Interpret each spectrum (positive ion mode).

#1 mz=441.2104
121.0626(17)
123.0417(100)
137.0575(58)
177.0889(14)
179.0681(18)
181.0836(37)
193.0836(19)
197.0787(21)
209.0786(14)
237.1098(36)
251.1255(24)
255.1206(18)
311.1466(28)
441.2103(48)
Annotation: Likely formula C20H34O9 ([M+Na]+, ion C20H34NaO9+). Confidence 0.86. RT 10.4 min.
Peak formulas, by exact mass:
121.0626 C6H10NaO+
123.0417 C5H8NaO2+
137.0575 C6H10NaO2+
177.0889 C9H14NaO2+
179.0681 C8H12NaO3+
181.0836 C8H14NaO3+
193.0836 C9H14NaO3+
197.0787 C8H14NaO4+
209.0786 C9H14NaO4+
237.1098 C11H18NaO4+
251.1255 C12H20NaO4+ (C8H14O5 lost)
255.1206 C11H20NaO5+ (C9H14O4 lost)
311.1466 C14H24NaO6+ (C6H10O3 lost)
441.2103 C20H34NaO9+ precursor

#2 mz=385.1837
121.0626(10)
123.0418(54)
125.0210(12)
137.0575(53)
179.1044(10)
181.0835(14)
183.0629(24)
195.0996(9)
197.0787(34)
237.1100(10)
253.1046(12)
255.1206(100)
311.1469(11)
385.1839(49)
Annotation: Ion formula probably C17H30NaO8+. Confidence 0.60. RT 10.0 min.
Peak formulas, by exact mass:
121.0626 C6H10NaO+
123.0418 C5H8NaO2+
125.0210 C4H6NaO3+
137.0575 C6H10NaO2+
179.1044 C9H16NaO2+
181.0835 C8H14NaO3+
183.0629 C7H12NaO4+
195.0996 C9H16NaO3+ (C8H14O5 lost)
197.0787 C8H14NaO4+ (C9H16O4 lost)
237.1100 C11H18NaO4+ (C6H12O4 lost)
253.1046 C11H18NaO5+ (C6H12O3 lost)
255.1206 C11H20NaO5+ (C6H10O3 lost)
311.1469 C14H24NaO6+ (C3H6O2 lost)
385.1839 C17H30NaO8+ precursor

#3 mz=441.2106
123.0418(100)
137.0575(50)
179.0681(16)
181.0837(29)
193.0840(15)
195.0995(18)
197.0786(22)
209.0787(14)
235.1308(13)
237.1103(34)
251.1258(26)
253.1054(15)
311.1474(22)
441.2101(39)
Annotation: Likely formula C20H34O9 ([M+Na]+, ion C20H34NaO9+). Confidence 0.86. RT 10.7 min.
Peak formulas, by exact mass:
123.0418 C5H8NaO2+
137.0575 C6H10NaO2+
179.0681 C8H12NaO3+
181.0837 C8H14NaO3+
193.0840 C9H14NaO3+
195.0995 C9H16NaO3+
197.0786 C8H14NaO4+
209.0787 C9H14NaO4+
235.1308 C12H20NaO3+
237.1103 C11H18NaO4+
251.1258 C12H20NaO4+ (C8H14O5 lost)
253.1054 C11H18NaO5+ (C9H16O4 lost)
311.1474 C14H24NaO6+ (C6H10O3 lost)
441.2101 C20H34NaO9+ precursor

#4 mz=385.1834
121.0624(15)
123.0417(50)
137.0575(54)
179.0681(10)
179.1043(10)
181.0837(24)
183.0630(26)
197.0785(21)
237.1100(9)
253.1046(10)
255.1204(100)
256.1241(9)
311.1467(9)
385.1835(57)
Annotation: Ion formula probably C17H30NaO8+. Confidence 0.60. RT 9.9 min.
Peak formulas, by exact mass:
121.0624 C6H10NaO+
123.0417 C5H8NaO2+
137.0575 C6H10NaO2+
179.0681 C8H12NaO3+
179.1043 C9H16NaO2+
181.0837 C8H14NaO3+
183.0630 C7H12NaO4+
197.0785 C8H14NaO4+ (C9H16O4 lost)
237.1100 C11H18NaO4+ (C6H12O4 lost)
253.1046 C11H18NaO5+ (C6H12O3 lost)
255.1204 C11H20NaO5+ (C6H10O3 lost)
311.1467 C14H24NaO6+ (C3H6O2 lost)
385.1835 C17H30NaO8+ precursor

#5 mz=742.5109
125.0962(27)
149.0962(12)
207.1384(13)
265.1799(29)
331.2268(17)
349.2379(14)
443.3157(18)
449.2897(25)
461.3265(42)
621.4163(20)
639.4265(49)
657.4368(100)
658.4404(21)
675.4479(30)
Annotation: [M+NH4]+ of C40H68O11; best candidate, uncertain: Nigericin, COC1CC(CC2CCC(C)C(C(C)C(=O)O)O2)OC2(OC(C)(C3CCC(C)(C4OC(C5OC(O)(CO)C(C)CC5C)CC4C)O3)CC2C)C1C. Confidence 0.54. RT 10.0 min.
Peak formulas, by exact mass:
125.0962 C8H13O+
149.0962 C10H13O+
207.1384 C13H19O2+
265.1799 C16H25O3+
331.2268 C21H31O3+
349.2379 C21H33O4+
449.2897 C26H41O6+
461.3265 C28H45O5+
639.4265 C39H59O7+ (CH13NO4 lost)
657.4368 C39H61O8+ (CH11NO3 lost)
675.4479 C39H63O9+ (CH9NO2 lost)
Possible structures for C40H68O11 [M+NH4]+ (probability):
Nigericin, COC1CC(CC2CCC(C)C(C(C)C(=O)O)O2)OC2(OC(C)(C3CCC(C)(C4OC(C5OC(O)(CO)C(C)CC5C)CC4C)O3)CC2C)C1C: 0.54
Abierixin, COC1CC(CC(O)CCC(C)C=C(C)C(=O)O)OC2(OC(C)(C3CCC(C)(C4OC(C5OC(O)(CO)C(C)CC5C)CC4C)O3)CC2C)C1C: 0.14
something else: 0.32

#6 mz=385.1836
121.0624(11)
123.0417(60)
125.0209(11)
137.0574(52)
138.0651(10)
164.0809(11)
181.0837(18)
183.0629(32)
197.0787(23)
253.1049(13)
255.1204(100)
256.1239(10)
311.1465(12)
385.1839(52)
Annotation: Ion formula probably C17H30NaO8+. Confidence 0.60. RT 10.5 min.
Peak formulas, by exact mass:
121.0624 C6H10NaO+
123.0417 C5H8NaO2+
125.0209 C4H6NaO3+
137.0574 C6H10NaO2+
181.0837 C8H14NaO3+
183.0629 C7H12NaO4+
197.0787 C8H14NaO4+ (C9H16O4 lost)
253.1049 C11H18NaO5+ (C6H12O3 lost)
255.1204 C11H20NaO5+ (C6H10O3 lost)
311.1465 C14H24NaO6+ (C3H6O2 lost)
385.1839 C17H30NaO8+ precursor

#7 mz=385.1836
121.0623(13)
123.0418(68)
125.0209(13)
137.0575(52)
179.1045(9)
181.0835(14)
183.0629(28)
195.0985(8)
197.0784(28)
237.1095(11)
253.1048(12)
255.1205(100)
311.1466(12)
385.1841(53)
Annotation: Ion formula probably C17H30NaO8+. Confidence 0.60. RT 10.3 min.
Peak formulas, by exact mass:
121.0623 C6H10NaO+
123.0418 C5H8NaO2+
125.0209 C4H6NaO3+
137.0575 C6H10NaO2+
179.1045 C9H16NaO2+
181.0835 C8H14NaO3+
183.0629 C7H12NaO4+
195.0985 C9H16NaO3+ (C8H14O5 lost)
197.0784 C8H14NaO4+ (C9H16O4 lost)
237.1095 C11H18NaO4+ (C6H12O4 lost)
253.1048 C11H18NaO5+ (C6H12O3 lost)
255.1205 C11H20NaO5+ (C6H10O3 lost)
311.1466 C14H24NaO6+ (C3H6O2 lost)
385.1841 C17H30NaO8+ precursor

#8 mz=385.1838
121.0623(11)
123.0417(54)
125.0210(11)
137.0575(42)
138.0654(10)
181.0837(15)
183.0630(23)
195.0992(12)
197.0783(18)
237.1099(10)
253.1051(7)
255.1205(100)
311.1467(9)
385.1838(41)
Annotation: Ion formula probably C17H30NaO8+. Confidence 0.60. RT 10.2 min.
Peak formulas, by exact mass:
121.0623 C6H10NaO+
123.0417 C5H8NaO2+
125.0210 C4H6NaO3+
137.0575 C6H10NaO2+
181.0837 C8H14NaO3+
183.0630 C7H12NaO4+
195.0992 C9H16NaO3+ (C8H14O5 lost)
197.0783 C8H14NaO4+ (C9H16O4 lost)
237.1099 C11H18NaO4+ (C6H12O4 lost)
253.1051 C11H18NaO5+ (C6H12O3 lost)
255.1205 C11H20NaO5+ (C6H10O3 lost)
311.1467 C14H24NaO6+ (C3H6O2 lost)
385.1838 C17H30NaO8+ precursor

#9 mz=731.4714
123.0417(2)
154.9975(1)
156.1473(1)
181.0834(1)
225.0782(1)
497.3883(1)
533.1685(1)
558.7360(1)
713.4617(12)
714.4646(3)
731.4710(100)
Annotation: Likely formula C40H68O10 ([M+Na]+, ion C40H68NaO10+). Confidence 0.74. RT 9.8 min.
Peak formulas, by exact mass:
123.0417 C5H8NaO2+
181.0834 C8H14NaO3+
713.4617 C40H66NaO9+ (H2O lost)
731.4710 C40H68NaO10+ precursor
Possible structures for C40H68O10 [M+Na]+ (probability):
COC1CC(CC2CCC(C)C(C(C)C=O)O2)OC2(OC(C)(C3CCC(C)(C4OC(C5OC(O)(CO)C(C)CC5C)CC4C)O3)CC2C)C1C: 0.06
Ushikulide A, CCC(O)CC1OC2(CCC1C)CC1OC(=O)C=CC(C)C(O)C(C)C(O)CC(O)C(C)(O)CCCC=CC(CC(C)C)C(=O)CC(O2)C1C: 0.06
COC1CC(CC2CCC(C)C(C(C)C(=O)O)O2)OC2(OC(C)(C3CCC(C)(C4OC(C5OC(O)(O)C(C)CC5C)CC4C)C3)CC2C)C1C: 0.04
something else: 0.84

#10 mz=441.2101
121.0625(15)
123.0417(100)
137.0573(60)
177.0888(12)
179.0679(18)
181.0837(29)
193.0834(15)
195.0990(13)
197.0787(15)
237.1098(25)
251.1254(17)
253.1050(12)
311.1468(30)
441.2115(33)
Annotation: Likely formula C20H34O9 ([M+Na]+, ion C20H34NaO9+). Confidence 0.84. RT 10.6 min.
Peak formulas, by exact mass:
121.0625 C6H10NaO+
123.0417 C5H8NaO2+
137.0573 C6H10NaO2+
177.0888 C9H14NaO2+
179.0679 C8H12NaO3+
181.0837 C8H14NaO3+
193.0834 C9H14NaO3+
195.0990 C9H16NaO3+
197.0787 C8H14NaO4+
237.1098 C11H18NaO4+
251.1254 C12H20NaO4+ (C8H14O5 lost)
253.1050 C11H18NaO5+ (C9H16O4 lost)
311.1468 C14H24NaO6+ (C6H10O3 lost)
441.2115 C20H34NaO9+ precursor

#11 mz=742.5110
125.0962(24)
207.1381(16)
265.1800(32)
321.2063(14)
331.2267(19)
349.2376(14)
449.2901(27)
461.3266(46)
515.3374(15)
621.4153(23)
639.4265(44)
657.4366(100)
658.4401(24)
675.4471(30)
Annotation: [M+NH4]+ of C40H68O11; best candidate, uncertain: Nigericin, COC1CC(CC2CCC(C)C(C(C)C(=O)O)O2)OC2(OC(C)(C3CCC(C)(C4OC(C5OC(O)(CO)C(C)CC5C)CC4C)O3)CC2C)C1C. Confidence 0.54. RT 9.8 min.
Peak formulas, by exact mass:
125.0962 C8H13O+
207.1381 C13H19O2+
265.1800 C16H25O3+
321.2063 C19H29O4+
331.2267 C21H31O3+
349.2376 C21H33O4+
449.2901 C26H41O6+
461.3266 C28H45O5+
639.4265 C39H59O7+ (CH13NO4 lost)
657.4366 C39H61O8+ (CH11NO3 lost)
675.4471 C39H63O9+ (CH9NO2 lost)
Possible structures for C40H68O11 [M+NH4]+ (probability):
Nigericin, COC1CC(CC2CCC(C)C(C(C)C(=O)O)O2)OC2(OC(C)(C3CCC(C)(C4OC(C5OC(O)(CO)C(C)CC5C)CC4C)O3)CC2C)C1C: 0.54
Abierixin, COC1CC(CC(O)CCC(C)C=C(C)C(=O)O)OC2(OC(C)(C3CCC(C)(C4OC(C5OC(O)(CO)C(C)CC5C)CC4C)O3)CC2C)C1C: 0.14
something else: 0.32

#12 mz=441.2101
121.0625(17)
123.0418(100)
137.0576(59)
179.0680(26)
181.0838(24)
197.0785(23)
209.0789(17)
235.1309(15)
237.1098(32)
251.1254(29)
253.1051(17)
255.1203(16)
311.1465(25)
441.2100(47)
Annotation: Likely formula C20H34O9 ([M+Na]+, ion C20H34NaO9+). Confidence 0.86. RT 10.2 min.
Peak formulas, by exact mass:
121.0625 C6H10NaO+
123.0418 C5H8NaO2+
137.0576 C6H10NaO2+
179.0680 C8H12NaO3+
181.0838 C8H14NaO3+
197.0785 C8H14NaO4+
209.0789 C9H14NaO4+
235.1309 C12H20NaO3+
237.1098 C11H18NaO4+
251.1254 C12H20NaO4+ (C8H14O5 lost)
253.1051 C11H18NaO5+ (C9H16O4 lost)
255.1203 C11H20NaO5+ (C9H14O4 lost)
311.1465 C14H24NaO6+ (C6H10O3 lost)
441.2100 C20H34NaO9+ precursor

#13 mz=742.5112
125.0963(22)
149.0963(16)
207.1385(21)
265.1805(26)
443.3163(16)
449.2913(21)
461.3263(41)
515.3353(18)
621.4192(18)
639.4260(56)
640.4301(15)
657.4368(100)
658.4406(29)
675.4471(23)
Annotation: [M+NH4]+ of C40H68O11; best candidate, uncertain: Nigericin, COC1CC(CC2CCC(C)C(C(C)C(=O)O)O2)OC2(OC(C)(C3CCC(C)(C4OC(C5OC(O)(CO)C(C)CC5C)CC4C)O3)CC2C)C1C. Confidence 0.53. RT 10.2 min.
Peak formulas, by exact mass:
125.0963 C8H13O+
149.0963 C10H13O+
207.1385 C13H19O2+
265.1805 C16H25O3+
449.2913 C26H41O6+
461.3263 C28H45O5+
621.4192 C32H61O11+ (C8H11N lost)
639.4260 C39H59O7+ (CH13NO4 lost)
657.4368 C39H61O8+ (CH11NO3 lost)
675.4471 C39H63O9+ (CH9NO2 lost)
Possible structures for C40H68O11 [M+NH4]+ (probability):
Nigericin, COC1CC(CC2CCC(C)C(C(C)C(=O)O)O2)OC2(OC(C)(C3CCC(C)(C4OC(C5OC(O)(CO)C(C)CC5C)CC4C)O3)CC2C)C1C: 0.53
Abierixin, COC1CC(CC(O)CCC(C)C=C(C)C(=O)O)OC2(OC(C)(C3CCC(C)(C4OC(C5OC(O)(CO)C(C)CC5C)CC4C)O3)CC2C)C1C: 0.14
something else: 0.33

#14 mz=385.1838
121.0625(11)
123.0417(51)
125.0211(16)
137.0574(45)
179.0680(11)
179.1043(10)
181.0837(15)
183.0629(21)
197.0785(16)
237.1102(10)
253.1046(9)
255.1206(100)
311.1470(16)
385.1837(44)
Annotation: Ion formula probably C17H30NaO8+. Confidence 0.60. RT 10.4 min.
Peak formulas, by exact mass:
121.0625 C6H10NaO+
123.0417 C5H8NaO2+
125.0211 C4H6NaO3+
137.0574 C6H10NaO2+
179.0680 C8H12NaO3+
179.1043 C9H16NaO2+
181.0837 C8H14NaO3+
183.0629 C7H12NaO4+
197.0785 C8H14NaO4+ (C9H16O4 lost)
237.1102 C11H18NaO4+ (C6H12O4 lost)
253.1046 C11H18NaO5+ (C6H12O3 lost)
255.1206 C11H20NaO5+ (C6H10O3 lost)
311.1470 C14H24NaO6+ (C3H6O2 lost)
385.1837 C17H30NaO8+ precursor

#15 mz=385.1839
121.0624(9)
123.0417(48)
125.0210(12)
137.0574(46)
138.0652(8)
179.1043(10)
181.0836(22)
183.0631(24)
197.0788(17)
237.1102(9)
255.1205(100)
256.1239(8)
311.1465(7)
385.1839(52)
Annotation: Ion formula probably C17H30NaO8+. Confidence 0.60. RT 10.6 min.
Peak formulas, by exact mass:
121.0624 C6H10NaO+
123.0417 C5H8NaO2+
125.0210 C4H6NaO3+
137.0574 C6H10NaO2+
179.1043 C9H16NaO2+
181.0836 C8H14NaO3+
183.0631 C7H12NaO4+
197.0788 C8H14NaO4+ (C9H16O4 lost)
237.1102 C11H18NaO4+ (C6H12O4 lost)
255.1205 C11H20NaO5+ (C6H10O3 lost)
311.1465 C14H24NaO6+ (C3H6O2 lost)
385.1839 C17H30NaO8+ precursor

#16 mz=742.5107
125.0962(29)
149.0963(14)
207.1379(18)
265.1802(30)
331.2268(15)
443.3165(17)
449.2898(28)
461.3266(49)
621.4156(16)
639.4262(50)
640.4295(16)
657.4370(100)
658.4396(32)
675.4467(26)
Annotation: [M+NH4]+ of C40H68O11; best candidate, uncertain: Nigericin, COC1CC(CC2CCC(C)C(C(C)C(=O)O)O2)OC2(OC(C)(C3CCC(C)(C4OC(C5OC(O)(CO)C(C)CC5C)CC4C)O3)CC2C)C1C. Confidence 0.54. RT 9.9 min.
Peak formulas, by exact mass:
125.0962 C8H13O+
149.0963 C10H13O+
207.1379 C13H19O2+
265.1802 C16H25O3+
331.2268 C21H31O3+
449.2898 C26H41O6+
461.3266 C28H45O5+
639.4262 C39H59O7+ (CH13NO4 lost)
657.4370 C39H61O8+ (CH11NO3 lost)
675.4467 C39H63O9+ (CH9NO2 lost)
Possible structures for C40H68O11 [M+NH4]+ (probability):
Nigericin, COC1CC(CC2CCC(C)C(C(C)C(=O)O)O2)OC2(OC(C)(C3CCC(C)(C4OC(C5OC(O)(CO)C(C)CC5C)CC4C)O3)CC2C)C1C: 0.54
Abierixin, COC1CC(CC(O)CCC(C)C=C(C)C(=O)O)OC2(OC(C)(C3CCC(C)(C4OC(C5OC(O)(CO)C(C)CC5C)CC4C)O3)CC2C)C1C: 0.14
something else: 0.32

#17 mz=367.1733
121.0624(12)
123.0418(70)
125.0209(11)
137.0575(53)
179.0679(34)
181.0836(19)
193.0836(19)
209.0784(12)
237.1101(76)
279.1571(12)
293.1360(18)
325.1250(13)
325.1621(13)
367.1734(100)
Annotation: Likely formula C17H28O7 ([M+Na]+, ion C17H28NaO7+). Confidence 0.82. RT 10.7 min.
Peak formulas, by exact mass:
121.0624 C6H10NaO+
123.0418 C5H8NaO2+
125.0209 C4H6NaO3+
137.0575 C6H10NaO2+
179.0679 C8H12NaO3+ (C9H16O4 lost)
181.0836 C8H14NaO3+ (C9H14O4 lost)
193.0836 C9H14NaO3+ (C8H14O4 lost)
209.0784 C9H14NaO4+ (C8H14O3 lost)
237.1101 C11H18NaO4+ (C6H10O3 lost)
279.1571 C14H24NaO4+ (C3H4O3 lost)
293.1360 C14H22NaO5+ (C3H6O2 lost)
325.1250 C14H22NaO7+ (C3H6 lost)
325.1621 C15H26NaO6+ (C2H2O lost)
367.1734 C17H28NaO7+ precursor

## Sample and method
Organism: Streptomyces sp.
MS platform: Q Exactive
Study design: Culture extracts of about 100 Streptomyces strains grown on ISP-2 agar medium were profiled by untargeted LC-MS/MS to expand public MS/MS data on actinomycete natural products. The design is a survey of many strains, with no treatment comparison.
Sample: material: culture extract; method: C18 reversed phase, positive mode DDA, Q Exactive; extract: methanol; medium: ISP-2 agar; time: 14 days
Title: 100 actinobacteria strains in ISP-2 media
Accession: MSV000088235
